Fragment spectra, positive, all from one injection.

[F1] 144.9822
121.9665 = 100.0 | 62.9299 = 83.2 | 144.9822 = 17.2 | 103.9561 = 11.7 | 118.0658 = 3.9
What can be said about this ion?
Likely inorganic or metal-containing ion. A better scan would help confirm this. Retention time: 13.8 min. Energy setting: 55.

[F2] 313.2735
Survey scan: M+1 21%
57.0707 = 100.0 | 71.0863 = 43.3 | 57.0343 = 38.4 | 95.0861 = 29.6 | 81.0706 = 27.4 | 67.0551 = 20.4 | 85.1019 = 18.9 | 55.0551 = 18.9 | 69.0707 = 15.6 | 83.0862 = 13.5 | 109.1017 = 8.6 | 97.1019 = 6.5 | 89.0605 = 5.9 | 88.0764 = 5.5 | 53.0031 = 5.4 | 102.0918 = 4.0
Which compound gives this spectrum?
A weak lead: MG 16:0, C19H38O4, [M+H-H2O]+. Retention time: 13.8 min. Energy setting: 55.
Fragment ions: m/z 53.0031 C3HO+ | m/z 55.0551 C4H7+ | m/z 57.0343 C3H5O+ | m/z 57.0707 C4H9+ | m/z 67.0551 C5H7+ | m/z 69.0707 C5H9+ | m/z 71.0863 C5H11+ | m/z 81.0706 C6H9+ | m/z 83.0862 C6H11+ | m/z 85.1019 C6H13+ | m/z 95.0861 C7H11+ | m/z 97.1019 C7H13+ | m/z 109.1017 C8H13+

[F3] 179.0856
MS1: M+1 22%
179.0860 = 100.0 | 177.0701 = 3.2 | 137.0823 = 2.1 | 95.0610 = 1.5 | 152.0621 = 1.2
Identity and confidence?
Ion formula C14H11+; adduct and structure open. Retention time: 13.8 min. Energy setting: 55.

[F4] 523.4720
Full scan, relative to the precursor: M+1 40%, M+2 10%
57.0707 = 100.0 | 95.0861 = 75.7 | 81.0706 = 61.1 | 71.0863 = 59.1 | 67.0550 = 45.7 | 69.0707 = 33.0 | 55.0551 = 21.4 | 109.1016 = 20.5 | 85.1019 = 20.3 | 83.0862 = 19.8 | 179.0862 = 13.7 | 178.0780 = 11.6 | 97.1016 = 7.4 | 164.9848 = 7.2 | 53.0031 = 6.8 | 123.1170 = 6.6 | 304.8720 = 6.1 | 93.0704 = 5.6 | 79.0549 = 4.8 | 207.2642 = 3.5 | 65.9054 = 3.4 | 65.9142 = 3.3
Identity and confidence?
Ion C33H63O4+, likely [M+H-H2O]+ of C33H64O5; structure open. A better scan would help confirm this. Retention time: 13.8 min. Energy setting: 55.
Fragment ions: m/z 53.0031 C3HO+ | m/z 55.0551 C4H7+ | m/z 57.0707 C4H9+ | m/z 67.0550 C5H7+ | m/z 69.0707 C5H9+ | m/z 71.0863 C5H11+ | m/z 79.0549 C6H7+ | m/z 81.0706 C6H9+ | m/z 83.0862 C6H11+ | m/z 85.1019 C6H13+ | m/z 93.0704 C7H9+ | m/z 95.0861 C7H11+ | m/z 97.1016 C7H13+ | m/z 109.1016 C8H13+ | m/z 123.1170 C9H15+

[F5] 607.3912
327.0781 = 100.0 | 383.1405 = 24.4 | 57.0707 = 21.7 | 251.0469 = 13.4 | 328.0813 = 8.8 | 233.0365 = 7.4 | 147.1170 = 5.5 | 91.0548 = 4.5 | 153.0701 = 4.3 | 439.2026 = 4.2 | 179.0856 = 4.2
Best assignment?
Ion C38H56O4P+, likely [M+H]+ of C38H55O4P; structure open. Retention time: 13.8 min. Energy setting: 55.

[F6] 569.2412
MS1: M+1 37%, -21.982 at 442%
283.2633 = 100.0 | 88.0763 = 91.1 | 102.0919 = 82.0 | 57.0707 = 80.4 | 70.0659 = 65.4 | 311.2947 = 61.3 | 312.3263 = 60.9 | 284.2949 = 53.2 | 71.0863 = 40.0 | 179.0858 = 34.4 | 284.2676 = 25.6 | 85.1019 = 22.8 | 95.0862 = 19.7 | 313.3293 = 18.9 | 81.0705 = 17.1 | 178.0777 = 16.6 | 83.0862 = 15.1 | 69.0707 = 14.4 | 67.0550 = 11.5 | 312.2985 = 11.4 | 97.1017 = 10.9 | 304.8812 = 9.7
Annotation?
Ion C35H34N2NaO4+, likely [M+Na]+ of C35H34N2O4; structure open. Another ion of the same compound would help confirm this. Retention time: 13.8 min. Energy setting: 55.
Fragment ions: m/z 57.0707 C4H9+ | m/z 67.0550 C5H7+ | m/z 69.0707 C5H9+ | m/z 70.0659 C4H8N+ | m/z 71.0863 C5H11+ | m/z 81.0705 C6H9+ | m/z 83.0862 C6H11+ | m/z 85.1019 C6H13+ | m/z 88.0763 C4H10NO+ | m/z 95.0862 C7H11+ | m/z 97.1017 C7H13+ | m/z 102.0919 C5H12NO+ | m/z 178.0777 C14H10+• | m/z 179.0858 C14H11+

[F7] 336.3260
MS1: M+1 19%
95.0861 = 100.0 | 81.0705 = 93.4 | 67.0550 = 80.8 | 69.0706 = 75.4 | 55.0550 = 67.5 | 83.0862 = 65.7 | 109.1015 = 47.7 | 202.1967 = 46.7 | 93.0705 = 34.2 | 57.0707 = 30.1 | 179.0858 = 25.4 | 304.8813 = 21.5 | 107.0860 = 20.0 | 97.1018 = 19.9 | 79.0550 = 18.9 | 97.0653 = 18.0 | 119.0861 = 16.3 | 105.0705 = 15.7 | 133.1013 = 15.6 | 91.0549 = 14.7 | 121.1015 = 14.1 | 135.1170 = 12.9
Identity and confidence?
A weak lead: FA 22:2 amide, C22H41NO, [M+H]+. Retention time: 13.8 min. Energy setting: 55.
Fragment ions: m/z 55.0550 C4H7+ | m/z 57.0707 C4H9+ | m/z 67.0550 C5H7+ | m/z 69.0706 C5H9+ | m/z 79.0550 C6H7+ | m/z 81.0705 C6H9+ | m/z 83.0862 C6H11+ | m/z 91.0549 C7H7+ | m/z 93.0705 C7H9+ | m/z 95.0861 C7H11+ | m/z 97.0653 C6H9O+ | m/z 97.1018 C7H13+ | m/z 105.0705 C8H9+ | m/z 107.0860 C8H11+ | m/z 109.1015 C8H13+ | m/z 119.0861 C9H11+ | m/z 121.1015 C9H13+ | m/z 133.1013 C10H13+ | m/z 135.1170 C10H15+

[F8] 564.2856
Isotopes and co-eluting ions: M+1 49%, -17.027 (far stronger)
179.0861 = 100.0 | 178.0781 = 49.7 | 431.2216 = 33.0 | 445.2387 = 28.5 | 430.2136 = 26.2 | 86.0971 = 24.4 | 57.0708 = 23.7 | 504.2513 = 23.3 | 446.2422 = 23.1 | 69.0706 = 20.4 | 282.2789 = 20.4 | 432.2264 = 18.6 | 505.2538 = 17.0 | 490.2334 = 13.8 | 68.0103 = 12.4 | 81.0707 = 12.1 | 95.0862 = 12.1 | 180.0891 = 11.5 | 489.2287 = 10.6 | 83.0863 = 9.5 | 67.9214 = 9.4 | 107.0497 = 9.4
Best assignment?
Best ion formula, uncertain: C35H38N3O4+. Retention time: 13.9 min. Energy setting: 55.
Possible structures for C35H37N3O4 [M+H]+ (probability): CCN(CCNc1ccc(OC)cc1)C(=O)C(Cc1ccccc1)NC(=O)OCC1c2ccccc2-c2ccccc21 14% | none of these 86%
Fragment ions: m/z 57.0708 C4H9+ | m/z 69.0706 C5H9+ | m/z 81.0707 C6H9+ | m/z 83.0863 C6H11+ | m/z 86.0971 C5H12N+ | m/z 95.0862 C7H11+ | m/z 107.0497 C7H7O+ | m/z 178.0781 C14H10+• | m/z 179.0861 C14H11+ | m/z 430.2136 C26H28N3O3+ | m/z 431.2216 C26H29N3O3+• | m/z 445.2387 C29H33O4+

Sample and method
Sample origin: Bacteroides thetaiotaomicron
Instrument: Thermo Q-Exactive HF
Study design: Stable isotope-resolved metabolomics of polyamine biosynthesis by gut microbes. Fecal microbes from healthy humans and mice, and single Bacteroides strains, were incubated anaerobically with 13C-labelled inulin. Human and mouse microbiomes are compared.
This injection: material: microbial cells; method: Fmoc-derivatization-LC-HRMS; treatment: 13C-labelled inulin tracer; strain: ATCC 29148; time: 24 h
Dataset: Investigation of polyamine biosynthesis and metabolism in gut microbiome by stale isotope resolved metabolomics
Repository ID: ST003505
